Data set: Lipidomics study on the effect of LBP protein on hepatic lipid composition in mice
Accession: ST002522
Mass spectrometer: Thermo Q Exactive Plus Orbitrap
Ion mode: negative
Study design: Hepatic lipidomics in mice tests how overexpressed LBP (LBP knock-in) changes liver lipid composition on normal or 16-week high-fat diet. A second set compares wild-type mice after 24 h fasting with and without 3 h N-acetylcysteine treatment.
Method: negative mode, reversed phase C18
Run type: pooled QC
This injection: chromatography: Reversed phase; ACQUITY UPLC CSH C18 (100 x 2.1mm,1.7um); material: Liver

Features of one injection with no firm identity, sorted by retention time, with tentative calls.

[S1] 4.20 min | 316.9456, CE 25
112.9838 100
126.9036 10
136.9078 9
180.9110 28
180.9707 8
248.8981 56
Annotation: Likely inorganic or metal-containing ion. Estimated probability 0.80. The spectrum may be mixed.

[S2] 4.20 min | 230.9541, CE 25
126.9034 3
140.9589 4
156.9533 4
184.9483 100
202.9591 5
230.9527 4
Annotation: Likely inorganic or metal-containing ion. Estimated probability 0.80.

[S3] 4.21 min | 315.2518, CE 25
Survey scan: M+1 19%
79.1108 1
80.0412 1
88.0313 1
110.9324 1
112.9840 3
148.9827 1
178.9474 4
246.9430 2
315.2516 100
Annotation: Composition C18H35O4-; not identified further. A better scan would help confirm this.

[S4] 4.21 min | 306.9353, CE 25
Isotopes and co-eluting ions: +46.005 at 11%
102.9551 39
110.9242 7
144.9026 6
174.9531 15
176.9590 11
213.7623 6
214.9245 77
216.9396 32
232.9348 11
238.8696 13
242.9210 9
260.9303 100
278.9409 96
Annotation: Likely inorganic or metal-containing ion. Estimated probability 0.80.

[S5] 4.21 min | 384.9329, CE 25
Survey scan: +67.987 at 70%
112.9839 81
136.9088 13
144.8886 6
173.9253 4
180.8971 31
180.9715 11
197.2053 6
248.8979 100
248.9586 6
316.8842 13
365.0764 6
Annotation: Likely inorganic or metal-containing ion. Estimated probability 0.80.

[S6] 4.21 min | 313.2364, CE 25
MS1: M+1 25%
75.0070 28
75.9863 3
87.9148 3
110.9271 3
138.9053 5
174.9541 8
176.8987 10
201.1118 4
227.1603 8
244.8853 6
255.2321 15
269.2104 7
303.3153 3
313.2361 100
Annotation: C18H33O4-; most likely C18H34O4 as [M-H]-. No structure assigned.

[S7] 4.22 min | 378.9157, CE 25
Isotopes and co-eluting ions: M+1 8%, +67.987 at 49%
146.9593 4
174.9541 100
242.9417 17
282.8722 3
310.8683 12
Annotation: Likely inorganic or metal-containing ion. Estimated probability 0.80.

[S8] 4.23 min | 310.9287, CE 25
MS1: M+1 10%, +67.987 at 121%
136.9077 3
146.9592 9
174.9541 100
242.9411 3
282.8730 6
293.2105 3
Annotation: Likely inorganic or metal-containing ion. Estimated probability 0.80.

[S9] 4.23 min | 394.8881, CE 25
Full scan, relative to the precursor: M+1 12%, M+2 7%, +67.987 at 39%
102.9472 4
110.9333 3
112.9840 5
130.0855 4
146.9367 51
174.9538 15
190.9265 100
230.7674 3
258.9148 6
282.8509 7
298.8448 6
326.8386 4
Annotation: Likely inorganic or metal-containing ion. Estimated probability 0.80.

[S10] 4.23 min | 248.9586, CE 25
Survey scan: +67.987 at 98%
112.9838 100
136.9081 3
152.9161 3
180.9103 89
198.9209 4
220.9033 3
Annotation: Likely inorganic or metal-containing ion. Estimated probability 0.80.

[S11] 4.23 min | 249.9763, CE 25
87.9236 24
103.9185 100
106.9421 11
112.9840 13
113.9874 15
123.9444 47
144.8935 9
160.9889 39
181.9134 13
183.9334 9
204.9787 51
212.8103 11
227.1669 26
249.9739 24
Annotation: Likely inorganic or metal-containing ion. Estimated probability 0.80.

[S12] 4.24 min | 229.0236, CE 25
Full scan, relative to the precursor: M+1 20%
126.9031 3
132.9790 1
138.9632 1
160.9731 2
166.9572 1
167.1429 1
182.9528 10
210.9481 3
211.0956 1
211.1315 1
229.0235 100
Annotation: Likely inorganic or metal-containing ion. Estimated probability 0.80.

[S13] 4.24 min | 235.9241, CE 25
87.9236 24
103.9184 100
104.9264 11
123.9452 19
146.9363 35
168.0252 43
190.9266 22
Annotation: Likely inorganic or metal-containing ion. Estimated probability 0.80.

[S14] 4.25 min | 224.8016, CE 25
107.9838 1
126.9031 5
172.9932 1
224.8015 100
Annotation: Likely inorganic or metal-containing ion. A better scan would help confirm this. Estimated probability 0.78.

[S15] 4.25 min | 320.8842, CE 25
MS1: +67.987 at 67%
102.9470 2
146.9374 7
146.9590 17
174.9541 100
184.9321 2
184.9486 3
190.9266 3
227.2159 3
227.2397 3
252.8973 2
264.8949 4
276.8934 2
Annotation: Likely inorganic or metal-containing ion. Estimated probability 0.80.

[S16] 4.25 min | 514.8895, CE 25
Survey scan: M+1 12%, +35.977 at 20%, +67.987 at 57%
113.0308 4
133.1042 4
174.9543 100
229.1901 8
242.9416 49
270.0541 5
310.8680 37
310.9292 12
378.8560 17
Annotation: Likely inorganic or metal-containing ion. Estimated probability 0.80.

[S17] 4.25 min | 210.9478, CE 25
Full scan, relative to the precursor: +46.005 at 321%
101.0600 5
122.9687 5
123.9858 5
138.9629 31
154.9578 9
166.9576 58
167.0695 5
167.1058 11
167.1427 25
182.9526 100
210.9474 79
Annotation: Likely inorganic or metal-containing ion. Estimated probability 0.80.

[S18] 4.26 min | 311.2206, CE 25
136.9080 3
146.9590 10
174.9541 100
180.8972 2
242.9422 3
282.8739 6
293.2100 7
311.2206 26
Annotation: Tentative composition C18H31O4-. Some main peaks are unassigned, so the spectrum may be mixed. The spectrum may be mixed.

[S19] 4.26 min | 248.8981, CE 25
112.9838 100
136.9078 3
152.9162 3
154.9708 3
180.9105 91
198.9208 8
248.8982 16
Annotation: Likely inorganic or metal-containing ion. Estimated probability 0.80. The spectrum may be mixed.

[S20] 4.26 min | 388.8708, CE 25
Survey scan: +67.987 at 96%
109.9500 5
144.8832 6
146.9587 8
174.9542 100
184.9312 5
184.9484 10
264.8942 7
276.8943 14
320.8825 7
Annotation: Likely inorganic or metal-containing ion. Estimated probability 0.80.

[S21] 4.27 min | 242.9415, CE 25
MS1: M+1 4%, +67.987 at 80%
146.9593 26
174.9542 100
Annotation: Likely inorganic or metal-containing ion. A better scan would help confirm this. Estimated probability 0.78.

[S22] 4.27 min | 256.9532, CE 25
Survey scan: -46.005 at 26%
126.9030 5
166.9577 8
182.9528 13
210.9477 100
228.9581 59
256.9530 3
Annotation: Likely inorganic or metal-containing ion. Estimated probability 0.80.

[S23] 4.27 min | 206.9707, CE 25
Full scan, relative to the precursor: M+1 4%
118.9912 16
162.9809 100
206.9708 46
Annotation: Likely inorganic or metal-containing ion. A better scan would help confirm this. Estimated probability 0.78.

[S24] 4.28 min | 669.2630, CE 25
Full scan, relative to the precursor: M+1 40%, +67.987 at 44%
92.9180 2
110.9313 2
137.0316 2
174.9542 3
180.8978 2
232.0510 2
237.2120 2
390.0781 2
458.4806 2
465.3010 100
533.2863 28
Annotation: Candidate ion formulas, none certain: C34H41N2O12- (65% of fragment height).

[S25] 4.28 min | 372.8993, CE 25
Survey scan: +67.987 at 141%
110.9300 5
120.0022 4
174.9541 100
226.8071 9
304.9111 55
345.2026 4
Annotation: Likely inorganic or metal-containing ion. A better scan would help confirm this. Estimated probability 0.78.

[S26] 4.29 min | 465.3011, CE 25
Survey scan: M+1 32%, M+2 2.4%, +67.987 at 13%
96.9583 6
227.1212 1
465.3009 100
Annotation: Tentative composition C27H45O4S-. A better scan would help confirm this.

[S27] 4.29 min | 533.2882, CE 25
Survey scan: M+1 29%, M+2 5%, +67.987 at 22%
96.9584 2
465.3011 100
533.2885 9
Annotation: Tentatively cholesterol sulfate, CC(C)CCCC(C)C1CCC2C3CC=C4CC(OS(=O)(=O)O)CCC4(C)C3CCC12C or a related isomer (C27H46O4S, [M-H+HCOONa]-). Another ion of the same compound would help confirm this. Estimated probability 0.52.
Fragment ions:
  m/z 533.2885 C28H46NaO6S- precursor
  m/z 465.3011 C27H45O4S-

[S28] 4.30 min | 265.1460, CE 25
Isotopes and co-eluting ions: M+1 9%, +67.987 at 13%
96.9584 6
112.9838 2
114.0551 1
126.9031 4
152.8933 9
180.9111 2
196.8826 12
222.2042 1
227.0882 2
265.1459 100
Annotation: Likely inorganic or metal-containing ion. Estimated probability 0.80.

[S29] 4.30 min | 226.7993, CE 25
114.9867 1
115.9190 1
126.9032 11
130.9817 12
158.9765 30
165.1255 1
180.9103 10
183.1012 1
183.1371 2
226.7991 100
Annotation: Likely inorganic or metal-containing ion. Estimated probability 0.80.
